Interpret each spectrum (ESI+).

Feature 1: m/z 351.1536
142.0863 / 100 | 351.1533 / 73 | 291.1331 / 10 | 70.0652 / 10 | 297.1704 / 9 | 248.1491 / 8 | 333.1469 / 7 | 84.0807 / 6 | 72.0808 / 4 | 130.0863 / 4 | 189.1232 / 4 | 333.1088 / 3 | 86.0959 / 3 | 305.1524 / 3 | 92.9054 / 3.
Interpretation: Neutral losses: C2H4O2 to 291.1331. Tentative formulas, best first: C17H23N2O6+, score 0.71. Top candidate: [M+H]+ of C17H22N2O6. Under C17H23N2O6+: fragments: 291.1331 C15H19N2O4+, 142.0863 C7H12NO2+, 84.0807 C5H10N+, 72.0808 C4H10N+, 70.0652 C4H8N+. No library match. Elutes at 451 s.

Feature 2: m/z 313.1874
313.1862 / 100 <C14H25N4O4+ precursor> | 243.1449 / 89 <C10H19N4O3+ (C4H6O lost)> | 180.1131 / 46 <C9H14N3O+ (C5H11NO3 lost)> | 295.1762 / 14 <C14H23N4O3+ (H2O lost)> | 267.1815 / 14 <C13H23N4O2+ (CH2O2 lost)> | 198.1237 / 13 <C9H16N3O2+ (C5H9NO2 lost)> | 184.0604 / 11 <C8H10NO4+ (C6H15N3 lost)> | 197.1396 / 8 <C9H17N4O+ (C5H8O3 lost)> | 267.0973 / 7 | 138.0549 / 4 <C7H8NO2+ (C7H17N3O2 lost)> | 84.0807 / 4 <C5H10N+> | 150.0913 / 3 | 182.1285 / 3 | 114.0661 / 2 | 130.0862 / 2.
Interpretation: Ion C14H25N4O4+, likely [M+H]+ of C14H24N4O4; structure open. Likely class: Carboxylic acids and derivatives. Elutes at 455 s.

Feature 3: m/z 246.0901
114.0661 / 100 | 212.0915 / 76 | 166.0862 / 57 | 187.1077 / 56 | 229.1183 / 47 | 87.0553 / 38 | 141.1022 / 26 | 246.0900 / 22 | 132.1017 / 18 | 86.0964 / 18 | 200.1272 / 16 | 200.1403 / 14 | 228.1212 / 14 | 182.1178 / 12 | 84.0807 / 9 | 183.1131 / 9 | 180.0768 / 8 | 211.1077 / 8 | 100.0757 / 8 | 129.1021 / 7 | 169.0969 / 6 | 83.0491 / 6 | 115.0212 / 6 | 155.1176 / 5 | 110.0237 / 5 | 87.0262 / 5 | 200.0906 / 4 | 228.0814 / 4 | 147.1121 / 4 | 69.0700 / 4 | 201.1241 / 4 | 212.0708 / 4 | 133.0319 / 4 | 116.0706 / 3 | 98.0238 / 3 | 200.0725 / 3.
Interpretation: Fragments with one fitting formula: 169.0969 C8H13N2O2+, 155.1176 C8H15N2O+, 141.1022 C7H13N2O+, 132.1017 C6H14NO2+, 129.1021 C6H13N2O+, 114.0661 C4H8N3O+, 100.0757 C5H10NO+, 87.0553 C3H7N2O+, 86.0964 C5H12N+, 84.0807 C5H10N+, 83.0491 C5H7O+. Often a marker: 86.0964 (leucine or isoleucine immonium); isomers are possible. No confident formula. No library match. Elutes at 455 s.

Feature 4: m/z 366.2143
251.1498 / 100 <C12H19N4O2+ (C5H9NO2 lost)> | 223.1552 / 87 <C11H19N4O+ (C6H9NO3 lost)> | 306.1442 / 34 <C15H20N3O4+ (C2H8N2 lost)> | 110.0711 / 24 <C5H8N3+> | 348.1544 / 15 | 138.0660 / 8 <C6H8N3O+> | 86.0964 / 7 <C5H12N+> | 330.1458 / 6 | 348.1110 / 6 | 70.0651 / 5 <C4H8N+> | 249.0976 / 5 <C11H13N4O3+ (C6H15NO lost)> | 84.0807 / 5 <C5H10N+> | 229.1542 / 5 <C11H21N2O3+ (C6H7N3O lost)> | 237.1230 / 5 <C12H17N2O3+ (C5H11N3O lost)> | 116.0708 / 4 | 260.1413 / 4 | 320.1583 / 3 | 185.0914 / 3 | 178.1333 / 3 | 72.0808 / 2 | 276.1323 / 2 | 302.1494 / 2 | 322.1400 / 2 | 286.2471 / 2 | 221.1039 / 2 | 263.1757 / 2 | 166.0612 / 2.
Interpretation: Ion C17H28N5O4+, likely [M+H]+ of C17H27N5O4; structure open. Likely class: Carboxylic acids and derivatives. Elutes at 462 s.
Chance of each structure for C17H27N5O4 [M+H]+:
- CCC(C)C(NC(=O)C(N)Cc1cnc[nH]1)C(=O)N1CCCC1C(=O)O 0.17
- CC(C)CC(NC(=O)C(N)Cc1cnc[nH]1)C(=O)N1CCCC1C(=O)O 0.16
- none of these 0.67

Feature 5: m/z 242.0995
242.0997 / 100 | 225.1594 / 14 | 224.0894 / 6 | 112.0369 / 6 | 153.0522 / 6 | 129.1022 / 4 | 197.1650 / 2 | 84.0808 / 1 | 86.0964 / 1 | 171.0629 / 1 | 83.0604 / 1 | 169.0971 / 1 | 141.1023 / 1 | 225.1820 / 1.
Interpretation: The ion is C9H17NNaO5+. Elutes at 463 s.

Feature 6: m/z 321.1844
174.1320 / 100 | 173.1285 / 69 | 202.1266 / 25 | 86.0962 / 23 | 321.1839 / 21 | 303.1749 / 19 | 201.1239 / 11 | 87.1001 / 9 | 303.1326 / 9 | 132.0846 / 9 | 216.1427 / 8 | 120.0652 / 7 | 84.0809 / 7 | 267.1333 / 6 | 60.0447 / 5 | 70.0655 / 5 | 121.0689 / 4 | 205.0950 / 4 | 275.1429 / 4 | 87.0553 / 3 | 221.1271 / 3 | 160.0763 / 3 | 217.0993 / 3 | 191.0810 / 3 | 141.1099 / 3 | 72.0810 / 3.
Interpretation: Ion formula probably C13H26N3O6+. What was isolated is the M+1 isotope of that ion. Elutes at 453 s.

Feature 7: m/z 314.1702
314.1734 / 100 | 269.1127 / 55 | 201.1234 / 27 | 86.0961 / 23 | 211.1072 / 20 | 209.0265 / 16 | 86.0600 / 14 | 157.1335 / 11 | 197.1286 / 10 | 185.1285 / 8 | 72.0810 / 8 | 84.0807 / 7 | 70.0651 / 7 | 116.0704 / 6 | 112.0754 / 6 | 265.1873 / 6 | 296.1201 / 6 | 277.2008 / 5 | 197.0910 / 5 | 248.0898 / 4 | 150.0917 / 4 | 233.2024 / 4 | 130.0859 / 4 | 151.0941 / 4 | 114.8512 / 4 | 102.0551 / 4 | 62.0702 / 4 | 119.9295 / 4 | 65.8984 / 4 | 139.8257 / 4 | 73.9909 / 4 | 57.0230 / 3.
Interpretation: Neutral losses: C2H7N to 269.1127, C5H7NO3 to 185.1285. Fragments with one fitting formula: 157.1335 C8H17N2O+, 150.0917 C9H12NO+, 130.0859 C6H12NO2+, 116.0704 C5H10NO2+, 112.0754 C6H10NO+, 102.0551 C4H8NO2+, 86.0961 C5H12N+, 86.0600 C4H8NO+, 84.0807 C5H10N+, 72.0810 C4H10N+, 70.0651 C4H8N+. Often a marker: 86.0961 (leucine or isoleucine immonium); isomers are possible. Tentative formulas, best first: C14H24N3O5+, score 0.17. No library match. Elutes at 452 s.

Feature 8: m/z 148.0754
84.0443 / 100 <C4H6NO+ (C5H4 lost)> | 148.0755 / 60 <C9H10NO+ precursor> | 120.0807 / 47 <C8H10N+ (CO lost)> | 102.0550 / 35 | 106.0651 / 31 <C7H8N+ (C2H2O lost)> | 130.0499 / 31 | 125.0708 / 8 | 97.0075 / 4 | 120.0234 / 3 | 120.0446 / 3 | 66.0341 / 2 | 84.0809 / 2 | 85.0839 / 2.
Interpretation: Tentatively O=C1CCc2ccccc2N1 (C9H9NO, [M+H]+). Elutes at 451 s.
Chance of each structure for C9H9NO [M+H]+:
- O=C1CCc2ccccc2N1 0.56
- none of these 0.44

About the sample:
Organism or sample type: Homo sapiens
Preparation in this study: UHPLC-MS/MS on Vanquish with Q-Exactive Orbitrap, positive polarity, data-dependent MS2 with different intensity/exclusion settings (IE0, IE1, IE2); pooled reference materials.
Material: stool
Method: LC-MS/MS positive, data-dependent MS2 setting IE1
Extract: wet
Treatment: omnivore diet
Study: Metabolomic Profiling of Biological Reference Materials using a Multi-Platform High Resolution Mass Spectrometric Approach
